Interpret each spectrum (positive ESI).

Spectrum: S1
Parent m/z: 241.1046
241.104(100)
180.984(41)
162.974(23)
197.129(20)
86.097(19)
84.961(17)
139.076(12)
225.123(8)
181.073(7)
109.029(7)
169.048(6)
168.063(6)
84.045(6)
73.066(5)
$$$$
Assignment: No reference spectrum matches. Formula: undetermined. By mass alone: 73.066 C4H9O+. Observed at 2.6 min.

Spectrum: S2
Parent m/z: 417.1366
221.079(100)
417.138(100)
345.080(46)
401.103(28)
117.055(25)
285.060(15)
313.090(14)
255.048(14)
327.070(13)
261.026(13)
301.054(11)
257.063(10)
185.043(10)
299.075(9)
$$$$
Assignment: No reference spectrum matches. Tentative formulas, best first: C16H26NaO11+ (93% of fragment height). Top candidate: [M+Na]+ of C16H26O11. Assuming C16H26NaO11+: fragments: 345.080 C12H18NaO10+, 327.070 C12H16NaO9+, 313.090 C12H18NaO8+, 301.054 C10H14NaO9+, 299.075 C11H16NaO8+, 285.060 C10H14NaO8+, 261.026 C9H9O9+, 257.063 C9H14NaO7+, 255.048 C9H12NaO7+, 221.079 C10H14NaO4+, 185.043 C6H10NaO5+, 117.055 C5H9O3+. Observed at 2.6 min.

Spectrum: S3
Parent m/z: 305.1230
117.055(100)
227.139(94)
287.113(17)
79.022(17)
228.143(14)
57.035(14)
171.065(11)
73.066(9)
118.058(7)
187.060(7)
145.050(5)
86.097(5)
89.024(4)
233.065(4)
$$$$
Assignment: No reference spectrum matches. Formula: undetermined. Precursor loses H2O to 287.113. By mass alone: 117.055 C5H9O3+, 73.066 C4H9O+, 57.035 C3H5O+. Observed at 2.6 min.

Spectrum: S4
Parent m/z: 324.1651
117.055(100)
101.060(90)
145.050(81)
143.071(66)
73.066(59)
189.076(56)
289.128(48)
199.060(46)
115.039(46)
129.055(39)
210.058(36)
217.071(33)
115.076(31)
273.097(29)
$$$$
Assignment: Ion C13H26NO8+, likely [M+NH4]+ of C13H22O8; structure open. Observed at 2.6 min.
Assigned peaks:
- 73.066 = C4H9O+
- 101.060 = C5H9O2+
- 115.039 = C5H7O3+
- 115.076 = C6H11O2+
- 117.055 = C5H9O3+
- 129.055 = C6H9O3+ (C7H17NO5 lost)
- 145.050 = C6H9O4+ (C7H17NO4 lost)
- 189.076 = C8H13O5+ (C5H13NO3 lost)
- 289.128 = C13H21O7+ (H2O + NH3 lost)

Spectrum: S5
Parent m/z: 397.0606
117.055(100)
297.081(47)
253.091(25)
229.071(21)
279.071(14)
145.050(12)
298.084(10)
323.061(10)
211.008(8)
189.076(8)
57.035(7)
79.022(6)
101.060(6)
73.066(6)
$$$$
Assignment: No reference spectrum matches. Tentative formulas, best first: C17H17O9S+ (93% of fragment height). By mass alone: 117.055 C5H9O3+, 101.060 C5H9O2+, 73.066 C4H9O+. Observed at 2.6 min.

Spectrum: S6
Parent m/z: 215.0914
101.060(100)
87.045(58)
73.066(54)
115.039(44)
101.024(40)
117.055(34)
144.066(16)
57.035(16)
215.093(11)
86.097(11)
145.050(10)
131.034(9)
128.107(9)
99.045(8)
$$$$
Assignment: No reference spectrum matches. Formula: undetermined. By mass alone: 144.066 C6H10NO3+, 117.055 C5H9O3+, 115.039 C5H7O3+, 101.060 C5H9O2+, 101.024 C4H5O3+, 99.045 C5H7O2+, 87.045 C4H7O2+, 73.066 C4H9O+, 57.035 C3H5O+. Observed at 2.6 min.

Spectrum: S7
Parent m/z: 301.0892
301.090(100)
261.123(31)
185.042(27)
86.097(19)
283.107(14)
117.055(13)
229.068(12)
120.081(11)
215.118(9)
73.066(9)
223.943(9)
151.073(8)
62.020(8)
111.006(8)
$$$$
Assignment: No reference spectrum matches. Formula: undetermined. By mass alone: 117.055 C5H9O3+, 86.097 C5H12N+, 73.066 C4H9O+. Possible markers: 86.097 (leucine or isoleucine immonium). Observed at 2.6 min.

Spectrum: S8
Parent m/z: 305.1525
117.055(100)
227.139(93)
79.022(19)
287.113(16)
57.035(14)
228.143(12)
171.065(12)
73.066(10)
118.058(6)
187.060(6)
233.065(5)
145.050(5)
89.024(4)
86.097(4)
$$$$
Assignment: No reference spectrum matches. Tentative formulas, best first: C13H25N2O4S+ (75% of fragment height). By mass alone: 117.055 C5H9O3+, 73.066 C4H9O+. Observed at 2.6 min.

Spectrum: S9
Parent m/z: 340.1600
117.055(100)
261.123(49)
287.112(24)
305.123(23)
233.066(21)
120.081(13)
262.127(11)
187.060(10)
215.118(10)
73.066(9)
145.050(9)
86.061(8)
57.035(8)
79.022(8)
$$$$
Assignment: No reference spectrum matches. Formula: undetermined. Precursor loses H2O + NH3 to 305.123. By mass alone: 120.081 C8H10N+, 117.055 C5H9O3+, 86.061 C4H8NO+, 73.066 C4H9O+, 57.035 C3H5O+. Observed at 2.6 min.

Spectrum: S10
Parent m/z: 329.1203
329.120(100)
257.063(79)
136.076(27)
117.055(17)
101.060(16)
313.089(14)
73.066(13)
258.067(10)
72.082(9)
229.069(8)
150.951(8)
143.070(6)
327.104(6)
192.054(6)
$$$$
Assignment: Ion C13H22NaO8+, likely [M+Na]+ of C13H22O8; structure open. Another ion of the same compound would help confirm this. Observed at 2.6 min.
Assigned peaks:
- 73.066 = C4H9O+
- 101.060 = C5H9O2+
- 117.055 = C5H9O3+
- 229.069 = C8H14NaO6+ (C5H8O2 lost)
- 257.063 = C9H14NaO7+ (C4H8O lost)
- 313.089 = C12H18NaO8+ (CH4 lost)
- 329.120 = precursor

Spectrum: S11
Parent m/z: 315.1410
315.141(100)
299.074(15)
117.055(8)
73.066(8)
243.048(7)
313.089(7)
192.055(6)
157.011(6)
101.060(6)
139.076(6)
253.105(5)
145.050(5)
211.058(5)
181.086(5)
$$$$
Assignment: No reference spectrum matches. Formula: undetermined. By mass alone: 117.055 C5H9O3+, 101.060 C5H9O2+, 73.066 C4H9O+. Observed at 2.6 min.

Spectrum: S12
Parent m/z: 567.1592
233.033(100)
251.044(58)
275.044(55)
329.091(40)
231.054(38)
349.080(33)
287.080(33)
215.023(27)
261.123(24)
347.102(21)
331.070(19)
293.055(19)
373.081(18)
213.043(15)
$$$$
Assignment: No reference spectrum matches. Formula: undetermined. Observed at 2.6 min.

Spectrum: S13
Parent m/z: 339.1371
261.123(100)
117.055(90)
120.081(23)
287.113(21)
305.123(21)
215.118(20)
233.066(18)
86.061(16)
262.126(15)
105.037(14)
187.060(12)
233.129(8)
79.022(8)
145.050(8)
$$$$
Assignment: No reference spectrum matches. Tentative formulas, best first: C16H23N2O4S+ (73% of fragment height). By mass alone: 120.081 C8H10N+, 117.055 C5H9O3+, 86.061 C4H8NO+. Possible markers: 120.081 (phenylalanine immonium). Observed at 2.6 min.

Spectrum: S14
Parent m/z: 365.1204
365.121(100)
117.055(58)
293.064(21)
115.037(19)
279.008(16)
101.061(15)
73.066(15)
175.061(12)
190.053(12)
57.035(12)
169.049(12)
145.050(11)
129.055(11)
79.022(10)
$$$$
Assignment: Best ion formula, uncertain: C16H22NaO8+. Observed at 2.6 min.
Assigned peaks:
- 57.035 = C3H5O+
- 73.066 = C4H9O+
- 101.061 = C5H9O2+
- 115.037 = C3H8NaO3+
- 117.055 = C5H9O3+
- 129.055 = C6H9O3+
- 145.050 = C6H9O4+
- 169.049 = C8H9O4+ (C8H13NaO4 lost)
- 175.061 = C7H11O5+ (C9H11NaO3 lost)
- 293.064 = C12H14NaO7+ (C4H8O lost)
- 365.121 = precursor

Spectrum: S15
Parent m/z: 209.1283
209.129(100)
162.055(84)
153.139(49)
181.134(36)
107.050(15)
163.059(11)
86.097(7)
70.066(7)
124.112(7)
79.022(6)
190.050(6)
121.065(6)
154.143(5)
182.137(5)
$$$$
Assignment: Composition C11H17N2O2+; not identified further. Another ion of the same compound would help confirm this. Observed at 2.6 min.
Assigned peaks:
- 70.066 = C4H8N+ (C7H9NO2 lost)
- 86.097 = C5H12N+ (C6H5NO2 lost)
- 107.050 = C7H7O+ (C4H10N2O lost)
- 121.065 = C8H9O+ (C3H8N2O lost)
- 124.112 = C8H14N+ (C3H3NO2 lost)
- 153.139 = C9H17N2+ (C2O2 lost)
- 181.134 = C10H17N2O+ (CO lost)
- 209.129 = precursor

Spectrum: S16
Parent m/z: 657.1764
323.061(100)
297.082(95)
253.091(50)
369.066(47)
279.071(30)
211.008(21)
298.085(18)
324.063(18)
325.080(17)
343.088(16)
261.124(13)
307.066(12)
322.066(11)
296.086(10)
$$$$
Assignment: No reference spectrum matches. Tentative formulas, best first: C27H33N2O17+ (100% of fragment height). Observed at 2.6 min.

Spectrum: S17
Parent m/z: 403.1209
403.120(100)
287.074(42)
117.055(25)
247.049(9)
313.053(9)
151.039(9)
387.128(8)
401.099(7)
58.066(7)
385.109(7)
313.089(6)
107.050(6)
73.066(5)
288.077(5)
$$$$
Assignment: Best ion formula, uncertain: C15H24NaO11+. Another ion of the same compound would help confirm this. Observed at 2.6 min.
Assigned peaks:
- 73.066 = C4H9O+
- 107.050 = C7H7O+
- 117.055 = C5H9O3+
- 151.039 = C8H7O3+
- 287.074 = C10H16NaO8+ (C5H8O3 lost)
- 313.053 = C11H14NaO9+ (C4H10O2 lost)
- 313.089 = C12H18NaO8+ (C3H6O3 lost)
- 403.120 = precursor

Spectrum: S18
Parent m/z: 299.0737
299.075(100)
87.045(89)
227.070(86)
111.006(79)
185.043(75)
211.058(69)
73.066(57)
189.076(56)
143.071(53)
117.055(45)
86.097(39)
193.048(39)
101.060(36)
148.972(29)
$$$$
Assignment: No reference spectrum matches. Formula: undetermined. By mass alone: 117.055 C5H9O3+, 101.060 C5H9O2+, 87.045 C4H7O2+, 86.097 C5H12N+, 73.066 C4H9O+. Possible markers: 86.097 (leucine or isoleucine immonium). Observed at 2.6 min.

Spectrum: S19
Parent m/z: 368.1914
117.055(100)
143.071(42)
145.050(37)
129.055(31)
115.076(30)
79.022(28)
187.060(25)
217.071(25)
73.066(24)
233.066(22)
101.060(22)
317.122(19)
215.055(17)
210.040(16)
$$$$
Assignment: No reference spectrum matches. Formula: undetermined. By mass alone: 117.055 C5H9O3+, 101.060 C5H9O2+, 73.066 C4H9O+. Observed at 2.7 min.

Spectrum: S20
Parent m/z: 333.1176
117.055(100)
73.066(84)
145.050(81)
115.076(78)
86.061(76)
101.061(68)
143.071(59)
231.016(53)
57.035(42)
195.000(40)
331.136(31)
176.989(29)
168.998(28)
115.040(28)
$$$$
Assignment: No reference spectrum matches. Formula: undetermined. By mass alone: 117.055 C5H9O3+, 115.040 C5H7O3+, 101.061 C5H9O2+, 86.061 C4H8NO+, 73.066 C4H9O+, 57.035 C3H5O+. Observed at 2.7 min.

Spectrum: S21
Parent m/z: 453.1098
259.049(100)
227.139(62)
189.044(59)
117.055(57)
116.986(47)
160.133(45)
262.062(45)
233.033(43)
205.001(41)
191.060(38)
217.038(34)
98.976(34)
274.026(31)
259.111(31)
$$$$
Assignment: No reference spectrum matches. Formula: undetermined. By mass alone: 117.055 C5H9O3+. Observed at 2.7 min.

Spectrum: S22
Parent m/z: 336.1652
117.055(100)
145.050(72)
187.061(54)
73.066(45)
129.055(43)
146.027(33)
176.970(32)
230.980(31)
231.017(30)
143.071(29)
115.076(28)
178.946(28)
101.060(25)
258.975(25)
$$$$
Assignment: Best ion formula, uncertain: C14H26NO8+. Observed at 2.7 min.
Assigned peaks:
- 73.066 = C4H9O+
- 101.060 = C5H9O2+
- 115.076 = C6H11O2+
- 117.055 = C5H9O3+
- 129.055 = C6H9O3+
- 145.050 = C6H9O4+ (C8H17NO4 lost)
- 187.061 = C8H11O5+ (C6H15NO3 lost)

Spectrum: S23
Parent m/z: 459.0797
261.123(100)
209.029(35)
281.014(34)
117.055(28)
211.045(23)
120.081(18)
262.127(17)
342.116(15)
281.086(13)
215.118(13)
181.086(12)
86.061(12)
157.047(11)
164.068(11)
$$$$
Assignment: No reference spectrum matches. Formula: undetermined. By mass alone: 120.081 C8H10N+, 117.055 C5H9O3+, 86.061 C4H8NO+. Possible markers: 120.081 (phenylalanine immonium). Observed at 2.7 min.

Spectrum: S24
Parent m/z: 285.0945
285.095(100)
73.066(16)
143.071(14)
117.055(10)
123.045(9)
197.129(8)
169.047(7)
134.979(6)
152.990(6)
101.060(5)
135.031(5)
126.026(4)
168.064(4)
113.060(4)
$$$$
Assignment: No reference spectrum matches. Formula: undetermined. By mass alone: 123.045 C7H7O2+, 117.055 C5H9O3+, 101.060 C5H9O2+, 73.066 C4H9O+. Observed at 2.7 min.

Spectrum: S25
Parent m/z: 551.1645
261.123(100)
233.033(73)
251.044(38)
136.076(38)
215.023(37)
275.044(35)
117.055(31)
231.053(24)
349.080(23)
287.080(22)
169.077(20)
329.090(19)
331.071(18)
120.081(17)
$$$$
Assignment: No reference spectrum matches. Formula: undetermined. By mass alone: 120.081 C8H10N+, 117.055 C5H9O3+. Possible markers: 120.081 (phenylalanine immonium). Observed at 2.7 min.

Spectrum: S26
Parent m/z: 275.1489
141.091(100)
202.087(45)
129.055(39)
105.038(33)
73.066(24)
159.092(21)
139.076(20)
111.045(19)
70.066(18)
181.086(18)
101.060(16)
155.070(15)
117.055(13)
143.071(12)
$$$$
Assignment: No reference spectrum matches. Formula: undetermined. By mass alone: 159.092 C10H11N2+, 117.055 C5H9O3+, 111.045 C6H7O2+, 101.060 C5H9O2+, 73.066 C4H9O+, 70.066 C4H8N+. Possible markers: 159.092 (tryptophan immonium), 70.066 (proline immonium). Observed at 2.7 min.

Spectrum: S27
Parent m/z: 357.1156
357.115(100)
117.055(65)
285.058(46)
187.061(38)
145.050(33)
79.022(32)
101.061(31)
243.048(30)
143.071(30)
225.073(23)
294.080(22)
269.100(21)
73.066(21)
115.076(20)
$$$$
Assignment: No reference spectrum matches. Formula: undetermined. Precursor loses C5H8O4 to 225.073. By mass alone: 117.055 C5H9O3+, 101.061 C5H9O2+, 73.066 C4H9O+. Observed at 2.7 min.

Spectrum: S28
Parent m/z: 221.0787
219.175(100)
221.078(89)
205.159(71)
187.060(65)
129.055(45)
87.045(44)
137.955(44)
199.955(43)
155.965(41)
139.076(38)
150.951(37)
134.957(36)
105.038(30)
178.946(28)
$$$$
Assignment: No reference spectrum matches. Formula: undetermined. By mass alone: 87.045 C4H7O2+. Observed at 2.7 min.

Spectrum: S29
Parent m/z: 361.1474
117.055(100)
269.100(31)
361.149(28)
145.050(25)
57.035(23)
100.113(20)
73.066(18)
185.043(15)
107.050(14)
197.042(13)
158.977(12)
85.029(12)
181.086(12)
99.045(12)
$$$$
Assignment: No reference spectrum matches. Formula: undetermined. Precursor loses C6H12O6 to 181.086. By mass alone: 117.055 C5H9O3+, 107.050 C7H7O+, 100.113 C6H14N+, 99.045 C5H7O2+, 85.029 C4H5O2+, 73.066 C4H9O+, 57.035 C3H5O+. Observed at 2.7 min.

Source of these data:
Organism or sample type: Fusarium fujikuroi
MS platform: Q Exactive
Study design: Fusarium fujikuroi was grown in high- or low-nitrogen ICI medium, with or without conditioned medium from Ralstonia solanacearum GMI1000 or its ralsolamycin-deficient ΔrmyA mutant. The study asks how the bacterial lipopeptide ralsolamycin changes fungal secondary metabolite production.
Treatment: unconditioned medium control
Material: culture extract
Medium: high-nitrogen ICI medium (60 mM NH4NO3)
Project: Fusarium
